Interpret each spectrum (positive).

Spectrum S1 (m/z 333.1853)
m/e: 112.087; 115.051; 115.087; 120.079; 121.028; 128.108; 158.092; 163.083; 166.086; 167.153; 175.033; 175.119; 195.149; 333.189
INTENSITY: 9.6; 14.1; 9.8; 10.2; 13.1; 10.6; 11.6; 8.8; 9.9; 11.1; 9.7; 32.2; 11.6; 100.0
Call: By mass alone: 128.108 C7H14NO+, 115.087 C5H11N2O+. tR 1.8 min.

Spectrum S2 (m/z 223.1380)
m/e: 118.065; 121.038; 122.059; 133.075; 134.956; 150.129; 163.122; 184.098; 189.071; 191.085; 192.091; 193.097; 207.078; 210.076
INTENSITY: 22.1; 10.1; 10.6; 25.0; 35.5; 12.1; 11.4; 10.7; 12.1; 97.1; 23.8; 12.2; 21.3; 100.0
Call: By mass alone: 150.129 C10H16N+. tR 2.4 min.

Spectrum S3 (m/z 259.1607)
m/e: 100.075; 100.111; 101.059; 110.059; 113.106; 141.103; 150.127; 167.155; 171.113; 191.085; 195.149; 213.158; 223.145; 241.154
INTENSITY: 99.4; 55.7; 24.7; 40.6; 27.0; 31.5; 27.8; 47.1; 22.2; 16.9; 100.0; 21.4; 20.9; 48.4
ion: C5H10NO+; C6H14N+; C5H9O2+; C6H8NO+; C6H13N2+; C7H13N2O+; C10H16N+; C10H19N2+ (C2H4O4 lost); C8H15N2O2+ (C4H8O2 lost); -; C11H19N2O+ (CH2O2 + H2O lost); C11H21N2O2+ (CH2O2 lost); C12H19N2O2+ (2 H2O lost); C12H21N2O3+ (H2O lost)
Call: C12H23N2O4+; most likely C12H22N2O4 as [M+H]+. No structure assigned. Class: Carboxylic acids and derivatives. (p = 0.85). tR 3.6 min.

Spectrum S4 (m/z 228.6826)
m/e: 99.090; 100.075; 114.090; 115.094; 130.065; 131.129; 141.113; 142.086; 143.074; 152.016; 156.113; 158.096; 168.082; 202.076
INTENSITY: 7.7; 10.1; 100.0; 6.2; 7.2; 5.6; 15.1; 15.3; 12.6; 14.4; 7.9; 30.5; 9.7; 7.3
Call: Unknown. tR 3.7 min.

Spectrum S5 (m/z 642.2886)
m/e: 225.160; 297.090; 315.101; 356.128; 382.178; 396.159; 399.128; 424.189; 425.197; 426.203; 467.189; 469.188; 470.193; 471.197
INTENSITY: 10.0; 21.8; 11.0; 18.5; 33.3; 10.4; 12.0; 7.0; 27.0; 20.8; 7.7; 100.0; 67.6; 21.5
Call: Ranked ion formulas (unconfirmed): C34H44NO11+, score 0.12. tR 4.0 min.

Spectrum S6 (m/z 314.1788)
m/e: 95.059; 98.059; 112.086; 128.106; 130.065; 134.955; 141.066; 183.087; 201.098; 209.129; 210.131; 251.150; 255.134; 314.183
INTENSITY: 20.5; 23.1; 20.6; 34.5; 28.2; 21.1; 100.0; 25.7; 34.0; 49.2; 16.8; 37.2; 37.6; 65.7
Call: No confident match or formula. tR 4.3 min.

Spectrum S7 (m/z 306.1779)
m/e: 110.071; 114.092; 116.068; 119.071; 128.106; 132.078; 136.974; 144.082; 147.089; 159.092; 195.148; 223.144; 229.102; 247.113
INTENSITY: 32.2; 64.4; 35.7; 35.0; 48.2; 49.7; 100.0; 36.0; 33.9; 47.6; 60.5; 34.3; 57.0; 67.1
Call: By mass alone: 116.068 C5H10NO2+. tR 4.3 min.

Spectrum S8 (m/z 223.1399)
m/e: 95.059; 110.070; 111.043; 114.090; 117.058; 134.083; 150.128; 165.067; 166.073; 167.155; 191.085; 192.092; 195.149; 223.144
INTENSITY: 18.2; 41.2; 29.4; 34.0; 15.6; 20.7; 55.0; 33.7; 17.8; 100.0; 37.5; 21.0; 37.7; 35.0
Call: By mass alone: 167.155 C10H19N2+, 150.128 C10H16N+. tR 5.0 min.

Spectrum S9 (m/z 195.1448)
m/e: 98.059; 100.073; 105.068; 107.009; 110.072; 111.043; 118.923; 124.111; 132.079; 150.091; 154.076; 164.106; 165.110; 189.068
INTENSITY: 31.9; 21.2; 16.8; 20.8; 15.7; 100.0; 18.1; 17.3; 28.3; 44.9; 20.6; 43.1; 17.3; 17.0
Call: No annotation. tR 5.1 min.

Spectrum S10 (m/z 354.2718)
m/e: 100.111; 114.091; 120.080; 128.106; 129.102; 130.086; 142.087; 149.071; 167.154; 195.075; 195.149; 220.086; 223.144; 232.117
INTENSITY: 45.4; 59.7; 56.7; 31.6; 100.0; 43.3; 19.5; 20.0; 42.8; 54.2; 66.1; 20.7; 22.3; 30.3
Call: Ranked ion formulas (unconfirmed): C19H36N3O3+, score 0.20. By mass alone: 167.154 C10H19N2+, 100.111 C6H14N+. tR 5.1 min.

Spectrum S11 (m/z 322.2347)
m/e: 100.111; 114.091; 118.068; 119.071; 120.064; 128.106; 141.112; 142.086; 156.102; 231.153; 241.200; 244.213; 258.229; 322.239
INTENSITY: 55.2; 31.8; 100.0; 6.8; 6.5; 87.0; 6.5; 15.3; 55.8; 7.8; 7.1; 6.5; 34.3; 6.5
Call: By mass alone: 120.064 C4H10NO3+, 100.111 C6H14N+. tR 5.5 min.

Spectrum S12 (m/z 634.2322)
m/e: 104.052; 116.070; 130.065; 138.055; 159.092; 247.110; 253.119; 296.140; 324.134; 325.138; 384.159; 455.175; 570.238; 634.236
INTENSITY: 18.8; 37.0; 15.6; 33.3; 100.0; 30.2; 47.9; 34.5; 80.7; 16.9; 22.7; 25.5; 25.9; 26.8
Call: By mass alone: 116.070 C5H10NO2+. tR 6.5 min.

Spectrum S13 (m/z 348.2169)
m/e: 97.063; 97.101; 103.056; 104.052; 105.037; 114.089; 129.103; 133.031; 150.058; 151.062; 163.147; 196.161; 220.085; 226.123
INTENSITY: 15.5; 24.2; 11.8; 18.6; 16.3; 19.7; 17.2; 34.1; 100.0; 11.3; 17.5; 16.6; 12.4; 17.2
ion: C6H9O+; C7H13+; C5H11S+; C4H10NS+; C4H9OS+; C6H12NO+; -; C5H9O2S+; C5H12NO2S+; -; C12H19+; -; -; -
Call: C17H34NO4S+; most likely C17H33NO4S as [M+H]+. No structure assigned. (p = 0.78). tR 9.3 min.

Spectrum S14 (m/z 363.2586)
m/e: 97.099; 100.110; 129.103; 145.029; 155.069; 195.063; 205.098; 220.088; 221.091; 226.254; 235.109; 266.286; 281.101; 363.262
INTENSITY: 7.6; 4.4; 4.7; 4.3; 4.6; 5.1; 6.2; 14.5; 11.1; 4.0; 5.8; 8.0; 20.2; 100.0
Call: Composition C19H36N2NaO3+; not identified further. Another ion of the same compound would help confirm this. tR 9.8 min.

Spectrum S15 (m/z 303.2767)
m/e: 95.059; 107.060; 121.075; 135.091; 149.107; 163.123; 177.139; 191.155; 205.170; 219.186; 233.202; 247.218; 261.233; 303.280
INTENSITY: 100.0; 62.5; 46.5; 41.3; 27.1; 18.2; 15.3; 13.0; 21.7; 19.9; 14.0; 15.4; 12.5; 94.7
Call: Ranked ion formulas (unconfirmed): C20H35N2+, score 0.40. Mass differences fit C3H6 to 261.233. tR 14.4 min.

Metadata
Sample origin: Photorhabdus or Xenorhabdus
Acquired on: impact
Preparation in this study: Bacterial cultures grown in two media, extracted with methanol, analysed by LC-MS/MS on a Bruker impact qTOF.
Extract: methanol
Material: bacterial culture extract
Method: Bruker impact qTOF LC-MS/MS
Study: PhotoXeno Thai screen
